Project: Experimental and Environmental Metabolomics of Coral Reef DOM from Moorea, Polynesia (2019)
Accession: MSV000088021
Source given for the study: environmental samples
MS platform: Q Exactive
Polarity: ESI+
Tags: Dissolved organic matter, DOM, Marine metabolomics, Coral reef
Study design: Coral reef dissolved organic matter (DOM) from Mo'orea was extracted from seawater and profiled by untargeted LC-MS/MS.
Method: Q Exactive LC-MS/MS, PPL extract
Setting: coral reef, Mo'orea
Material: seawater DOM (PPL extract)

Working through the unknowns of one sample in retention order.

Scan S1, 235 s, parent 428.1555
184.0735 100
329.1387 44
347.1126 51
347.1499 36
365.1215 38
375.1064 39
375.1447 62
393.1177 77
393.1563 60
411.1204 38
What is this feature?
Neutral losses: H2O + NH3 to 393.1177.

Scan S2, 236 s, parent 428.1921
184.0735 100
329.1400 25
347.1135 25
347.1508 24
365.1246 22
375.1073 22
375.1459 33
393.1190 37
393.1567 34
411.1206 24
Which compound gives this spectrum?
Not annotated.

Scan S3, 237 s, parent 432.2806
87.0442 7 C4H7O2+
89.0598 100 C4H9O2+
133.0860 73 C6H13O3+
177.1123 19 C8H17O4+
333.1330 8
351.1070 7
351.1442 7
379.1389 10
397.1559 9
415.2536 21 C18H39O10+ (loss of NH3)
What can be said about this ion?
Ion formula probably C18H42NO10+. This scan alone may not settle the call. Confidence 0.82.

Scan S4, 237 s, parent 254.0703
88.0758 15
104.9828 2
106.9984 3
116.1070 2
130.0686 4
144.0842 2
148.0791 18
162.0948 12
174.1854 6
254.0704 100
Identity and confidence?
By mass alone: 116.1070 C6H14NO+, 88.0758 C4H10NO+. Formula candidates: C8H16NO6S+ 0.42.

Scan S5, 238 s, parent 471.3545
96.0809 5 C6H10N+
114.0915 23 C6H12NO+
209.1652 9 C12H21N2O+
227.1756 11 C12H23N2O2+
228.1598 16 C12H22NO3+
245.1860 8 C12H25N2O3+
341.2444 9 C18H33N2O4+
358.2703 15 C18H36N3O4+
453.3441 7 C24H45N4O4+ (loss of H2O)
471.3547 100 C24H47N4O5+ (precursor)
What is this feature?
Tentatively NCCCCCC(=O)NCCCCCC(=O)NCCCCCC(=O)NCCCCCC(=O)O (C24H46N4O5, [M+H]+). Confidence 0.57.
Ranked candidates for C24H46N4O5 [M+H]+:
NCCCCCC(=O)NCCCCCC(=O)NCCCCCC(=O)NCCCCCC(=O)O: 0.57
other: 0.43

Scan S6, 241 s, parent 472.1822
327.1228 36 C19H19O5+
345.1341 50 C19H21O6+
355.1176 35 C20H19O6+
373.1281 66 C20H21O7+ (loss of CH9NO4)
391.1386 60 C20H23O8+ (loss of CH7NO3)
401.1182 44
409.1544 37
419.1321 93
437.1464 100
455.1563 43 C21H27O11+ (loss of NH3)
What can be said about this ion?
Ion formula probably C21H30NO11+. Confidence 0.55.

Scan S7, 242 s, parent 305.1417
95.0494 3
107.0857 3
113.0598 100 C6H9O2+
135.0475 26 C5H11O2S+
161.0630 4 C7H13O2S+
269.1559 3
287.1015 4
287.1370 5
287.1675 4
305.1431 76 C14H25O5S+ (precursor)
Best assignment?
Ion formula probably C14H25O5S+. Confidence 0.76.

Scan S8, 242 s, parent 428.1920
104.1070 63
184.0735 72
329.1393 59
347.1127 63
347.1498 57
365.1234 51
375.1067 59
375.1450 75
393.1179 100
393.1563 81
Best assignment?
Neutral losses: H2O + NH3 to 393.1563. By mass alone: 104.1070 C5H14NO+. Often a marker: 104.1070 (choline); isomers are possible.

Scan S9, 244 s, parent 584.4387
96.0809 8 C6H10N+
114.0915 25 C6H12NO+ from *C(=O)CCCCCN
209.1650 13 C12H21N2O+
227.1756 11 C12H23N2O2+ from *C(=O)CCCCCNC(=O)CCCCCN
228.1597 16 C12H22NO3+ from *CCCCCC(=O)NCCCCCC(=O)O
322.2493 9 C18H32N3O2+
340.2601 8 C18H34N3O3+ from *C(=O)CCCCCNC(=O)CCCCCNC(=O)CCCCCN
358.2705 8 C18H36N3O4+ from *NCCCCCC(=O)NCCCCCC(=O)NCCCCCC(=O)O
471.3547 11 C24H47N4O5+ from *NCCCCCC(=O)NCCCCCC(=O)NCCCCCC(=O)NCCCCCC(=O)O
584.4388 100 C30H58N5O6+ (precursor)
What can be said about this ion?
Likely NCCCCCC(=O)NCCCCCC(=O)NCCCCCC(=O)NCCCCCC(=O)NCCCCCC(=O)O (C30H57N5O6, [M+H]+). Confidence 0.80.
Ranked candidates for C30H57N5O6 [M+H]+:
NCCCCCC(=O)NCCCCCC(=O)NCCCCCC(=O)NCCCCCC(=O)NCCCCCC(=O)O: 0.80
other: 0.20

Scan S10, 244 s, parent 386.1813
287.1282 43 C17H19O4+ (loss of CH9NO4)
305.1025 33 C16H17O6+ (loss of C2H11NO2)
305.1389 48 C17H21O5+ (loss of CH7NO3)
323.1130 35 C16H19O7+ (loss of C2H9NO)
324.0237 44
333.1336 63 C18H21O6+ (loss of 2 H2O + NH3)
351.1075 58
351.1446 84 C18H23O7+ (loss of H2O + NH3)
369.0453 100
369.1549 40 C18H25O8+ (loss of NH3)
Annotation?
C18H28NO8+; most likely C18H24O8 as [M+NH4]+. No structure assigned. Confidence 0.94.

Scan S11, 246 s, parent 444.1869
299.1283 43 C18H19O4+
317.1387 34 C18H21O5+
327.1232 38 C19H19O5+
345.1338 70 C19H21O6+ (loss of CH9NO4)
363.1067 38 C18H19O8+ (loss of C2H11NO2)
363.1450 73 C19H23O7+ (loss of CH7NO3)
373.1284 51 C20H21O7+ (loss of H9NO3)
391.1394 95 C20H23O8+ (loss of 2 H2O + NH3)
409.1106 36
409.1539 100
Annotation?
C20H30NO10+; most likely C20H26O10 as [M+NH4]+. No structure assigned. Confidence 0.98.

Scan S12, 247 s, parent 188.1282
83.0856 13 C6H11+
97.1011 32 C7H13+ (loss of C2H5NO3)
107.0854 41 C8H11+ (loss of CH7NO3)
124.1120 17 C8H14N+ (loss of CH2O2 + H2O)
125.0960 45 C8H13O+ (loss of CH5NO2)
135.0803 29 C9H11O+ (loss of 2 H2O + NH3)
142.1226 24 C8H16NO+ (loss of CH2O2)
152.1069 19 C9H14NO+ (loss of 2 H2O)
153.0909 23 C9H13O2+ (loss of H2O + NH3)
170.1174 100 C9H16NO2+ (loss of H2O)
Which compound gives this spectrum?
Tentatively 9-amino-9-oxononanoic acid, NC(=O)CCCCCCCC(=O)O (C9H17NO3, [M+H]+). Class: Fatty Acyls. Confidence 0.53.
Ranked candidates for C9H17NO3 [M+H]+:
9-amino-9-oxononanoic acid, NC(=O)CCCCCCCC(=O)O: 0.53
8-amino-7-oxononanoic acid, CC(N)C(=O)CCCCCC(=O)O: 0.07
8-amino-2-methyl-8-oxooctanoic acid, CC(CCCCCC(N)=O)C(=O)O: 0.05
other: 0.35

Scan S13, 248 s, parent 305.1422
107.0857 3
113.0598 100 C6H9O2+
121.1012 3
135.0476 37 C5H11O2S+
147.1171 3
161.0630 4
269.1573 3
287.1377 8
287.1681 7
305.1438 82 C14H25O5S+ (precursor)
Annotation?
Ion formula probably C14H25O5S+. Confidence 0.76.

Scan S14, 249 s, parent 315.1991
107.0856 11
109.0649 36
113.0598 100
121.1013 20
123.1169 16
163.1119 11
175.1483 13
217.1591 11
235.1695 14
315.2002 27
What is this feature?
By mass alone: 123.1169 C9H15+, 121.1013 C9H13+, 113.0598 C6H9O2+, 109.0649 C7H9O+, 107.0856 C8H11+. Formula candidates: C17H31O3S+ 0.44.

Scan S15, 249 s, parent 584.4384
96.0808 8 C6H10N+
114.0914 26 C6H12NO+ from *C(=O)CCCCCN
209.1650 13 C12H21N2O+
227.1755 11 C12H23N2O2+ from *C(=O)CCCCCNC(=O)CCCCCN
228.1596 17 C12H22NO3+ from *CCCCCC(=O)NCCCCCC(=O)O
322.2491 9 C18H32N3O2+
358.2702 8 C18H36N3O4+ from *NCCCCCC(=O)NCCCCCC(=O)NCCCCCC(=O)O
471.3544 12 C24H47N4O5+ from *NCCCCCC(=O)NCCCCCC(=O)NCCCCCC(=O)NCCCCCC(=O)O
566.4282 7 C30H56N5O5+ (loss of H2O)
584.4386 100 C30H58N5O6+ (precursor)
Which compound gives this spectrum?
Likely NCCCCCC(=O)NCCCCCC(=O)NCCCCCC(=O)NCCCCCC(=O)NCCCCCC(=O)O (C30H57N5O6, [M+H]+). Confidence 0.80.
Ranked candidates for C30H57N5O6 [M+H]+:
NCCCCCC(=O)NCCCCCC(=O)NCCCCCC(=O)NCCCCCC(=O)NCCCCCC(=O)O: 0.80
other: 0.20
